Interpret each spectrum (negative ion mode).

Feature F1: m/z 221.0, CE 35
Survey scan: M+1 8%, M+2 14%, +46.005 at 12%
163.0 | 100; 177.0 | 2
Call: Best ion formula, uncertain: C8H5Cl2O3-. What was isolated is the M+2 isotope of that ion. Retention 1.7 min.

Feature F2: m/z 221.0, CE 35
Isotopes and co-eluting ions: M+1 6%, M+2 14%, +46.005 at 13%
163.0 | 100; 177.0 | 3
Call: The ion is C8H5Cl2O3-. What was isolated is the M+2 isotope of that ion. Retention 1.7 min.

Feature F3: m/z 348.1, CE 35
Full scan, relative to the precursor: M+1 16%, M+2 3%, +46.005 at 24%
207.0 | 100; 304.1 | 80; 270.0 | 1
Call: Tentatively Ampicillin, CC1(C)SC2C(NC(=O)C(N)c3ccccc3)C(=O)N2C1C(=O)O or a related isomer (C16H19N3O4S, [M-H]-). A better scan would help confirm this. (p = 0.54). Retention 1.6 min.
Possible structures for C16H19N3O4S [M-H]- (probability): Ampicillin, CC1(C)SC2C(NC(=O)C(N)c3ccccc3)C(=O)N2C1C(=O)O, p=54% | Penicillin T, CC1(C)SC2C(NC(=O)Cc3ccc(N)cc3)C(=O)N2C1C(=O)O, p=3% | not listed, p=43%

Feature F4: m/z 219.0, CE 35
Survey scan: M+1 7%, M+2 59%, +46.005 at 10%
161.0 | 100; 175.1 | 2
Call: The ion is C8H5Cl2O3-. A better scan would help confirm this. Retention 1.7 min.

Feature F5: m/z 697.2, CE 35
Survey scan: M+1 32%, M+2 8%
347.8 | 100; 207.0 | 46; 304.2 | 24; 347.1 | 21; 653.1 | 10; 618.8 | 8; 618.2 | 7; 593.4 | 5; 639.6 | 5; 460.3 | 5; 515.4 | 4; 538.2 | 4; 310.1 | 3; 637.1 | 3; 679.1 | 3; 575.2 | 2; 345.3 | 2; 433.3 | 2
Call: Best ion formula, uncertain: C32H37N6O8S2-. Another ion of the same compound would help confirm this. Retention 1.7 min.

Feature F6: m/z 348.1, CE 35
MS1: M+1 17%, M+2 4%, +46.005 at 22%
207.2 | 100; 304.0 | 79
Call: Best ion formula, uncertain: C16H18N3O4S-. A better scan would help confirm this. Retention 1.6 min.

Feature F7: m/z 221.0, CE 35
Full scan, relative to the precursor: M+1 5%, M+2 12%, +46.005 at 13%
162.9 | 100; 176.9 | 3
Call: The ion is C8H5Cl2O3-. What was isolated is the M+2 isotope of that ion. Retention 1.7 min.

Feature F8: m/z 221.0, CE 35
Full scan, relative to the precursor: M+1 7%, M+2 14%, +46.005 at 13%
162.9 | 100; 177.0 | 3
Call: The ion is C8H5Cl2O3-. What was isolated is the M+2 isotope of that ion. Retention 1.7 min.

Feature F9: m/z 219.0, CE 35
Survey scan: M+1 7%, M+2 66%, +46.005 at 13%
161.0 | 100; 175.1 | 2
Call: Best ion formula, uncertain: C8H5Cl2O3-. A better scan would help confirm this. Retention 1.6 min.

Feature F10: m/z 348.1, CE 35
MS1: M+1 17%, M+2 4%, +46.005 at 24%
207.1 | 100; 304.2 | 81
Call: Tentatively Ampicillin, CC1(C)SC2C(NC(=O)C(N)c3ccccc3)C(=O)N2C1C(=O)O or a related isomer (C16H19N3O4S, [M-H]-). A better scan would help confirm this. (p = 0.56). Retention 1.8 min.
Possible structures for C16H19N3O4S [M-H]- (probability): Ampicillin, CC1(C)SC2C(NC(=O)C(N)c3ccccc3)C(=O)N2C1C(=O)O, p=56% | CC1(C)SC2CN(NC(=O)Cc3ccccc3)C(=O)N2C1C(=O)O, p=6% | Penicillin T, CC1(C)SC2C(NC(=O)Cc3ccc(N)cc3)C(=O)N2C1C(=O)O, p=6% | cephradine, CC1=C(C(=O)O)N2C(=O)C(NC(=O)C(N)C3=CCC=CC3)C2SC1, p=4% | not listed, p=28%

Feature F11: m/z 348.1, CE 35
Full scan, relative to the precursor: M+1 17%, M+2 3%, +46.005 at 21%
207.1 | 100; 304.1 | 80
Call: Tentatively Ampicillin, CC1(C)SC2C(NC(=O)C(N)c3ccccc3)C(=O)N2C1C(=O)O or a related isomer (C16H19N3O4S, [M-H]-). A better scan would help confirm this. (p = 0.56). Retention 1.7 min.
Possible structures for C16H19N3O4S [M-H]- (probability): Ampicillin, CC1(C)SC2C(NC(=O)C(N)c3ccccc3)C(=O)N2C1C(=O)O, p=56% | CC1(C)SC2CN(NC(=O)Cc3ccccc3)C(=O)N2C1C(=O)O, p=6% | Penicillin T, CC1(C)SC2C(NC(=O)Cc3ccc(N)cc3)C(=O)N2C1C(=O)O, p=6% | cephradine, CC1=C(C(=O)O)N2C(=O)C(NC(=O)C(N)C3=CCC=CC3)C2SC1, p=4% | not listed, p=28%

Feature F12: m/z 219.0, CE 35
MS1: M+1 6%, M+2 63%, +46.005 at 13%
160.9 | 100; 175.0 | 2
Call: The ion is C8H5Cl2O3-. A better scan would help confirm this. Retention 1.7 min.

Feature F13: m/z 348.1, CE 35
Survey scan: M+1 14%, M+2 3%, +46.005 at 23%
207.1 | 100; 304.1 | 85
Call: Tentatively Ampicillin, CC1(C)SC2C(NC(=O)C(N)c3ccccc3)C(=O)N2C1C(=O)O or a related isomer (C16H19N3O4S, [M-H]-). A better scan would help confirm this. (p = 0.56). Retention 1.7 min.
Possible structures for C16H19N3O4S [M-H]- (probability): Ampicillin, CC1(C)SC2C(NC(=O)C(N)c3ccccc3)C(=O)N2C1C(=O)O, p=56% | CC1(C)SC2CN(NC(=O)Cc3ccccc3)C(=O)N2C1C(=O)O, p=6% | Penicillin T, CC1(C)SC2C(NC(=O)Cc3ccc(N)cc3)C(=O)N2C1C(=O)O, p=6% | cephradine, CC1=C(C(=O)O)N2C(=O)C(NC(=O)C(N)C3=CCC=CC3)C2SC1, p=4% | not listed, p=28%

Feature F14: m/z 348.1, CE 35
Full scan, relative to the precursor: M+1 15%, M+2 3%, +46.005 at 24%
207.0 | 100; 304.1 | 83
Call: Best ion formula, uncertain: C16H18N3O4S-. A better scan would help confirm this. Retention 1.6 min.

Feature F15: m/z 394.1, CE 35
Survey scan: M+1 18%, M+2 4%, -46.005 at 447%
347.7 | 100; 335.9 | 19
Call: Best ion formula, uncertain: C17H20N3O6S-. Another ion of the same compound would help confirm this. Retention 1.6 min.

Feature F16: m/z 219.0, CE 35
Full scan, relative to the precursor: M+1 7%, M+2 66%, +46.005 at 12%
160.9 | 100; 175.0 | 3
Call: The ion is C8H5Cl2O3-. A better scan would help confirm this. Retention 1.7 min.

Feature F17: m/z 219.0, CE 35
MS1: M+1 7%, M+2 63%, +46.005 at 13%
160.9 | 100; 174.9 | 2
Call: Best ion formula, uncertain: C8H5Cl2O3-. Retention 1.6 min.

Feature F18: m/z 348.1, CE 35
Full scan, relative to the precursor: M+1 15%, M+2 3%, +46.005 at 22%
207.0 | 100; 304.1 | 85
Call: Tentatively Ampicillin, CC1(C)SC2C(NC(=O)C(N)c3ccccc3)C(=O)N2C1C(=O)O or a related isomer (C16H19N3O4S, [M-H]-). A better scan would help confirm this. (p = 0.56). Retention 1.7 min.
Possible structures for C16H19N3O4S [M-H]- (probability): Ampicillin, CC1(C)SC2C(NC(=O)C(N)c3ccccc3)C(=O)N2C1C(=O)O, p=56% | CC1(C)SC2CN(NC(=O)Cc3ccccc3)C(=O)N2C1C(=O)O, p=6% | Penicillin T, CC1(C)SC2C(NC(=O)Cc3ccc(N)cc3)C(=O)N2C1C(=O)O, p=6% | cephradine, CC1=C(C(=O)O)N2C(=O)C(NC(=O)C(N)C3=CCC=CC3)C2SC1, p=4% | not listed, p=28%

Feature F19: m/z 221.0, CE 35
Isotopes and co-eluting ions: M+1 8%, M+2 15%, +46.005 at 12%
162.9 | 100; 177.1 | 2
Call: The ion is C8H5Cl2O3-. What was isolated is the M+2 isotope of that ion. Retention 1.6 min.

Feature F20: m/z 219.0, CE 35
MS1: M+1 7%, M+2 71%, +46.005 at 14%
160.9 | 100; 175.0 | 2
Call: Best ion formula, uncertain: C8H5Cl2O3-. Retention 1.6 min.

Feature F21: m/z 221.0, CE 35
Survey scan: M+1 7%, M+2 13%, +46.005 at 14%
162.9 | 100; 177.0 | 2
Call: The ion is C8H5Cl2O3-. What was isolated is the M+2 isotope of that ion. Retention 1.6 min.

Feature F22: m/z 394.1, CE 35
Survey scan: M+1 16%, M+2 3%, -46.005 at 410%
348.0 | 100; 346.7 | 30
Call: Best ion formula, uncertain: C17H20N3O6S-. Another ion of the same compound would help confirm this. Retention 1.8 min.

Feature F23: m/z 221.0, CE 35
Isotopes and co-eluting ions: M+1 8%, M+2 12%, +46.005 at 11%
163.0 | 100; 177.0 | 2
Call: Best ion formula, uncertain: C8H5Cl2O3-. What was isolated is the M+2 isotope of that ion. Retention 1.6 min.

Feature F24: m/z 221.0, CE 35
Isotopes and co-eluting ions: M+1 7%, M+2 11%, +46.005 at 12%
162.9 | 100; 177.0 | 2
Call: Best ion formula, uncertain: C8H5Cl2O3-. What was isolated is the M+2 isotope of that ion. Retention 1.8 min.

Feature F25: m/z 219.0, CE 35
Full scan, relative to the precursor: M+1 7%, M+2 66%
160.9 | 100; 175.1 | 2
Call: Best ion formula, uncertain: C8H5Cl2O3-. A better scan would help confirm this. Retention 1.6 min.

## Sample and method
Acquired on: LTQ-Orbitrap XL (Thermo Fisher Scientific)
Run details: blank injection
Title: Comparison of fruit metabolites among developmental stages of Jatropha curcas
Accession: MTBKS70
